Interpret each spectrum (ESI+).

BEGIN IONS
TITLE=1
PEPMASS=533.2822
326.279 4
419.146 4
433.160 11 C28H21N2O3+
447.168 5 C29H23N2O3+
533.276 100 C35H37N2O3+ precursor
END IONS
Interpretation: Tentatively CCCCCCN(CC)c1ccc2c(c1)Oc1cc(C)c(Nc3ccccc3)cc1C21OC(=O)c2ccccc21 or a related isomer (C35H36N2O3, [M+H]+). Likely class: Benzopyrans. Confidence 0.51. Observed at 3.9 min.
Ranked candidates for C35H36N2O3 [M+H]+: 2-Anilino-3-methyl-6-(dibutylamino)fluoran, CCCCN(CCCC)c1ccc2c(c1)Oc1cc(C)c(Nc3ccccc3)cc1C21OC(=O)c2ccccc21 0.30; CCCCCCN(CC)c1ccc2c(c1)Oc1cc(C)c(Nc3ccccc3)cc1C21OC(=O)c2ccccc21 0.23; CCCCN(CCCC)c1ccc2c(c1)Oc1cc(Nc3ccccc3)c(C)cc1C21OC(=O)c2ccccc21 0.04; CCCCN(CCCC)c1ccc2c(c1)C1(OC(=O)c3ccccc31)c1cc(Nc3ccccc3)c(C)cc1O2 0.04; CCN(CCCC(C)C)c1ccc2c(c1)Oc1cc(C)c(Nc3ccccc3)cc1C21OC(=O)c2ccccc21 (in silico) 0.03; not listed 0.36

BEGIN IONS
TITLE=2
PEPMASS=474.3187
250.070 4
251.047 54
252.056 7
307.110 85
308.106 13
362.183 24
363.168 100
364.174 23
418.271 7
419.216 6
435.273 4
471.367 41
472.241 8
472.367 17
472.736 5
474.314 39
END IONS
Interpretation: Best ion formula, uncertain: C28H45NO3P+. This scan alone may not settle the call. Some main peaks are unassigned, so the spectrum may be mixed. Observed at 4.4 min.

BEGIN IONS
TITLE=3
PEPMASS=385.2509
160.997 35
161.991 2
231.102 3
273.123 100 C11H21N4S2+
274.127 18
275.121 6
385.247 90 C19H37N4S2+ precursor
END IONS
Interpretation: C19H37N4S2+; most likely C19H36N4S2 as [M+H]+. No structure assigned. Confidence 0.70. Observed at 5.2 min.
Ranked candidates for C19H36N4S2 [M+H]+: 6-(dioctylamino)-1H-1,3,5-triazine-2,4-dithione, CCCCCCCCN(CCCCCCCC)c1nc(=S)[nH]c(=S)[nH]1 0.10; 6-[bis(2-ethylhexyl)amino]-1H-1,3,5-triazine-2,4-dithione, CCCCC(CC)CN(CC(CC)CCCC)c1nc(=S)[nH]c(=S)[nH]1 0.06; not listed 0.84

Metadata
Species named by the depositors: Multiple
Instrument: micrOTOF-Q II
Preparation in this study: Ethyl acetate extracts of isolate cultures; LC-MS on micrOTOF-Q II.
Sample metadata: medium: high phosphate medium with root exudate; strain: isolate 215; treatment: root exudate added; extract: ethyl acetate
MassIVE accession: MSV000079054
